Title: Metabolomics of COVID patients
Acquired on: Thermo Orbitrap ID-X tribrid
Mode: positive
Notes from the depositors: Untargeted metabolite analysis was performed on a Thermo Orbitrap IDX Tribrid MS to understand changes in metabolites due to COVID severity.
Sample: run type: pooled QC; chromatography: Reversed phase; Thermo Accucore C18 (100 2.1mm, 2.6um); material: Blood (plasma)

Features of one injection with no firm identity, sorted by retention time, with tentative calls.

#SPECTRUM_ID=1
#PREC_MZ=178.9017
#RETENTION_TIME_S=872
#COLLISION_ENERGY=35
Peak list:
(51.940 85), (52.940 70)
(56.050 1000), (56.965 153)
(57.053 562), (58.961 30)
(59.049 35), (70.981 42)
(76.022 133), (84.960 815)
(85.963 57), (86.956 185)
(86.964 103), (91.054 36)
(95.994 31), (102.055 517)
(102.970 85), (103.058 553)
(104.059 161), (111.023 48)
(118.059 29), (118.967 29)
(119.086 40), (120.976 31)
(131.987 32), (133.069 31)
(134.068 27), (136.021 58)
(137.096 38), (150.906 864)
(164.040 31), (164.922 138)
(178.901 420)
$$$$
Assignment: Reads as inorganic or metal-containing ion. A better scan would help confirm this.

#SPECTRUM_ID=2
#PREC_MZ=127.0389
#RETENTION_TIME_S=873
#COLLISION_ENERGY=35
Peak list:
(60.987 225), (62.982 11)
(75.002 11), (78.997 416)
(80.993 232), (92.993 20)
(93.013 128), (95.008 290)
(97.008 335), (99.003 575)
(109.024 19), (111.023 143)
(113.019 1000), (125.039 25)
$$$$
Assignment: Best ion formula, uncertain: C6H7O3+. Another ion of the same compound would help confirm this. Some main peaks are unassigned, so the spectrum may be mixed. The spectrum may be mixed.

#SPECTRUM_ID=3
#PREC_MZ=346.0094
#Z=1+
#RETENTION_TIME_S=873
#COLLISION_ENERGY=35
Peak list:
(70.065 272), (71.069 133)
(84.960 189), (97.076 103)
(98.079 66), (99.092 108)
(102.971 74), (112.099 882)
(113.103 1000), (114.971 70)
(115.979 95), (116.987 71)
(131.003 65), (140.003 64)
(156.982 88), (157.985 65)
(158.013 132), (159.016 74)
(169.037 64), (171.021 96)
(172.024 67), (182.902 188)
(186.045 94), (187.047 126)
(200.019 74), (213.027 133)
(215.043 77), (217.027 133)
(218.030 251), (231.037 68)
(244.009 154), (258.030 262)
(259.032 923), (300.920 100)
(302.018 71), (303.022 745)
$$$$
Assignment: Likely iron adduct ion: FeC10H14N2O8+. A better scan would help confirm this.

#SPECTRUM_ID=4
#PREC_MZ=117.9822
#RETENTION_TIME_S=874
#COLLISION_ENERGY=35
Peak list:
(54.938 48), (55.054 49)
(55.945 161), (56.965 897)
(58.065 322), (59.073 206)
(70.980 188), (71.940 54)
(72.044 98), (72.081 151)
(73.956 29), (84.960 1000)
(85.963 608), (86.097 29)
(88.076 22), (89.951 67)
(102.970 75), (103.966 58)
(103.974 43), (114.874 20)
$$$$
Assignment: Reads as inorganic or metal-containing ion. The spectrum may be mixed.

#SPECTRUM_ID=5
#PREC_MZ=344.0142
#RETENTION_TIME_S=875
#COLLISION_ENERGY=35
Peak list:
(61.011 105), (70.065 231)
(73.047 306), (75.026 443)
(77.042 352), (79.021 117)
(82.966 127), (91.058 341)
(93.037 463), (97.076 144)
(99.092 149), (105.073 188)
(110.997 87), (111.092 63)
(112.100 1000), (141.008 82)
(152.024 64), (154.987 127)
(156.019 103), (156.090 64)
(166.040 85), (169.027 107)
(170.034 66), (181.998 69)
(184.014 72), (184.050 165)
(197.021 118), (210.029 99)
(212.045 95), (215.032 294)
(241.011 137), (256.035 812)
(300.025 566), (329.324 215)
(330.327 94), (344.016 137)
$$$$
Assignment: Precursor loses CO2 to 300.025. Small ions: 111.092 C6H11N2+, 99.092 C5H11N2+, 97.076 C5H9N2+, 70.065 C4H8N+. Possible markers: 70.065 (proline immonium). No formula scored well. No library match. The spectrum may be mixed.

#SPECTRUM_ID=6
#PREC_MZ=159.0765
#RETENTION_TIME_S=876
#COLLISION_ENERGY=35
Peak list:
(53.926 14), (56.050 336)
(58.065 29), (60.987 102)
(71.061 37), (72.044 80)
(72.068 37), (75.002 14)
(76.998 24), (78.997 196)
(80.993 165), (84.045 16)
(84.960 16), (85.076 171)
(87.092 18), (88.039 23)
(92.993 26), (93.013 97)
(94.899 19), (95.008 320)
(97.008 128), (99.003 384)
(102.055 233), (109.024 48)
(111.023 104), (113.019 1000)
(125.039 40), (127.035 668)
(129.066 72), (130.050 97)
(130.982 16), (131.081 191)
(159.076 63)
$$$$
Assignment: Composition C6H11N2O3+; not identified further. Another ion of the same compound would help confirm this. Some main peaks are unassigned, so the spectrum may be mixed.

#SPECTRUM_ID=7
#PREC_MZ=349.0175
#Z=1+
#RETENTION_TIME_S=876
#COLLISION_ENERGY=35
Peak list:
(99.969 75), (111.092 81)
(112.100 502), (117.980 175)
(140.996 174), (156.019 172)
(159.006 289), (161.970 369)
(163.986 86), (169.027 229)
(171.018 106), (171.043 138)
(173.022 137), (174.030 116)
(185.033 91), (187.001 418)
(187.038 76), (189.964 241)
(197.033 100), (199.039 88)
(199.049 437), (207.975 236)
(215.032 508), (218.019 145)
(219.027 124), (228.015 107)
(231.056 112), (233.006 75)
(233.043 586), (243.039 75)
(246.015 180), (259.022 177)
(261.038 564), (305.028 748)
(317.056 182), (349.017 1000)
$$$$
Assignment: Precursor loses CO2 to 305.028. Small ions: 111.092 C6H11N2+. No formula scored well. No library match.

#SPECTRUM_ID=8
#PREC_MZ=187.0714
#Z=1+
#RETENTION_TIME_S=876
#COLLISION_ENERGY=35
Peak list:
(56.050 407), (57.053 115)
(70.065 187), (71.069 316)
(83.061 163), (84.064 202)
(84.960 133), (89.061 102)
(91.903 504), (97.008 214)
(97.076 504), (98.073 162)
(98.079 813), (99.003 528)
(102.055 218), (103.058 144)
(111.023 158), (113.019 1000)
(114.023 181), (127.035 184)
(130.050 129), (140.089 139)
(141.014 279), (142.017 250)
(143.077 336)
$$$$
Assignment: Composition C7H11N2O4+; not identified further. A better scan would help confirm this. Some main peaks are unassigned, so the spectrum may be mixed.

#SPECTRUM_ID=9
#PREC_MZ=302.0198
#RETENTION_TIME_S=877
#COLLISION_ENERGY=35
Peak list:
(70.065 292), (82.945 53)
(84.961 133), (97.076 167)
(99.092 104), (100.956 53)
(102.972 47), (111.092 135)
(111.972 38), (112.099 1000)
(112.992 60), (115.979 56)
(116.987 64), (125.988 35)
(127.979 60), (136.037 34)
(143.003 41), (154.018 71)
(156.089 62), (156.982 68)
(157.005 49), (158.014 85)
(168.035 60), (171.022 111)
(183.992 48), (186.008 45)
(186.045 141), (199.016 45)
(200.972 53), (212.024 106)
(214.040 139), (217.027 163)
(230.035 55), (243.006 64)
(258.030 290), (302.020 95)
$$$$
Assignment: Likely iron adduct ion: FeC9H14N2O6+.

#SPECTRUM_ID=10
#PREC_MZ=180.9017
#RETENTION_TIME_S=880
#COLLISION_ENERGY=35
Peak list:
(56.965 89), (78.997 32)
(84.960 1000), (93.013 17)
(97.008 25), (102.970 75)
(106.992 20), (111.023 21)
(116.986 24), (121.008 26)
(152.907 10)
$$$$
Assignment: Reads as inorganic or metal-containing ion.

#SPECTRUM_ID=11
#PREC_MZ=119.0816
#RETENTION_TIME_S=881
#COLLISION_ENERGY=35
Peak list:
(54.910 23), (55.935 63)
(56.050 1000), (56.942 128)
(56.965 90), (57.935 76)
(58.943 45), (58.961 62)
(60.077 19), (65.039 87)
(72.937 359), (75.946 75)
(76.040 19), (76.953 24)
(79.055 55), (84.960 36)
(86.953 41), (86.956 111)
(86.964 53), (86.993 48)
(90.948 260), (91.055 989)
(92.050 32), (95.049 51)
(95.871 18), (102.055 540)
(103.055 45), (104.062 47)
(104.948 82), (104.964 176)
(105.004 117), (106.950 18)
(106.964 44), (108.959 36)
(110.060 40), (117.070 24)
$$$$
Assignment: Likely formula C4H10N2O2 ([M+H]+, ion C4H11N2O2+). Some main peaks are unassigned, so the spectrum may be mixed. The spectrum may be mixed.

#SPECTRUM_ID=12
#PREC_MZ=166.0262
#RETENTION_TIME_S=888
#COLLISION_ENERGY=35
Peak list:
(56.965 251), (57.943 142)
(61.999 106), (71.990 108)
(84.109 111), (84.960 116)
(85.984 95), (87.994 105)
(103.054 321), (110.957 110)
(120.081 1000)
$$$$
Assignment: No formula scored well. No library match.

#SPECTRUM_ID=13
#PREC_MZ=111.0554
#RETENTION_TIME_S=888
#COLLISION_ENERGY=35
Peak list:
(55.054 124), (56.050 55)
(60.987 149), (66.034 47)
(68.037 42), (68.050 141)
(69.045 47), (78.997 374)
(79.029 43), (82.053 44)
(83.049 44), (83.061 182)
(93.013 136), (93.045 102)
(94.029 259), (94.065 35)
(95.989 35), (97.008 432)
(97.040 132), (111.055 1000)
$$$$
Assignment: Likely formula C5H6N2O ([M+H]+, ion C5H7N2O+). The spectrum may be mixed.

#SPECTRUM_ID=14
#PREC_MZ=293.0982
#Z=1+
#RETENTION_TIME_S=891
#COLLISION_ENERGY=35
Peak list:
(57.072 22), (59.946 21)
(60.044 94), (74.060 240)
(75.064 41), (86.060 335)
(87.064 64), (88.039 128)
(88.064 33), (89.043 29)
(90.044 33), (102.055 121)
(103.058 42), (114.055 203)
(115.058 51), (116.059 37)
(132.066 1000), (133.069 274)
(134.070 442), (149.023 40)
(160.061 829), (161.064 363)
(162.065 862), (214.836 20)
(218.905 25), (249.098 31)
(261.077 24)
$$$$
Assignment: Likely EDTA, O=C(O)CN(CCN(CC(=O)O)CC(=O)O)CC(=O)O (C10H16N2O8, [M+H]+).
Annotated peaks: 160.061 = C6H10NO4+ from *CCN(CC(=O)O)CC(=O)O; 149.023 = C8H5O3+ (C2H12N2O5 lost); 132.066 = C5H10NO3+ (C5H7NO5 lost); 114.055 = C5H8NO2+ (C5H9NO6 lost); 102.055 = C4H8NO2+ (C6H9NO6 lost); 88.039 = C3H6NO2+; 86.060 = C4H8NO+; 74.060 = C3H8NO+; 60.044 = C2H6NO+
Chance of each structure for C10H16N2O8 [M+H]+: EDTA, O=C(O)CN(CCN(CC(=O)O)CC(=O)O)CC(=O)O (77%); CC(N(CC(=O)O)CC(=O)O)N(CC(=O)O)CC(=O)O (3%); other (20%)

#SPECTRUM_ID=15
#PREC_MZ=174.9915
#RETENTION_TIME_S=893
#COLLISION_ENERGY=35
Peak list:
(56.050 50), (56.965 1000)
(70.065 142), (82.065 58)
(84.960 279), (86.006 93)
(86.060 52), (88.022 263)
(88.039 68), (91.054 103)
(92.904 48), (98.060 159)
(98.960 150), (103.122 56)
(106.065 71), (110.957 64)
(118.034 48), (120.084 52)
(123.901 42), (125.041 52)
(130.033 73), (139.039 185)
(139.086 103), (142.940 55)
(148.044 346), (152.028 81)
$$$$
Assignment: Likely calcium adduct ion: CaC4H7O5+. The spectrum may be mixed.

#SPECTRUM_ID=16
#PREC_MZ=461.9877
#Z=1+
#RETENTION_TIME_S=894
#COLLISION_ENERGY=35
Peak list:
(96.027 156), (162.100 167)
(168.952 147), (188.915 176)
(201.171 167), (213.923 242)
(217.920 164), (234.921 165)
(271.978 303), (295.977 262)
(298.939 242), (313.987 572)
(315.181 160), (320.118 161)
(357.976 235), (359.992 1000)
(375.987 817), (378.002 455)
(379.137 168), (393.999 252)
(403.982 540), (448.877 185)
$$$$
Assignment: Reads as inorganic or metal-containing ion.

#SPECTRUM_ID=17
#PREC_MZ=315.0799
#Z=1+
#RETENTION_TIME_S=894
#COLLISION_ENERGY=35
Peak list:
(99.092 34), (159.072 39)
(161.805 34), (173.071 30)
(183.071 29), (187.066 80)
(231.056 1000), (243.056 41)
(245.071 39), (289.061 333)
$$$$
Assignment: Best ion formula, uncertain: C10H16N2NaO8+. A better scan would help confirm this. Some main peaks are unassigned, so the spectrum may be mixed.

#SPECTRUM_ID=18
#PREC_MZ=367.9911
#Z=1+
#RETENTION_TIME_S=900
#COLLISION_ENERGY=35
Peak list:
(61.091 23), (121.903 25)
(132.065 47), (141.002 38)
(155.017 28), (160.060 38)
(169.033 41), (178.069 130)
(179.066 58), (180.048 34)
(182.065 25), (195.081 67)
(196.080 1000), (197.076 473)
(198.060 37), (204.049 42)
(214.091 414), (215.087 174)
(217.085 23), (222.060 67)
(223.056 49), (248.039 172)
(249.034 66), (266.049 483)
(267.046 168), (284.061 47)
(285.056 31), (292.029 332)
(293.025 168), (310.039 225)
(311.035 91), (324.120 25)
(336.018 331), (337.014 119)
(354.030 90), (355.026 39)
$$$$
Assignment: Likely iron adduct ion: FeC9H14NO11+. A better scan would help confirm this.
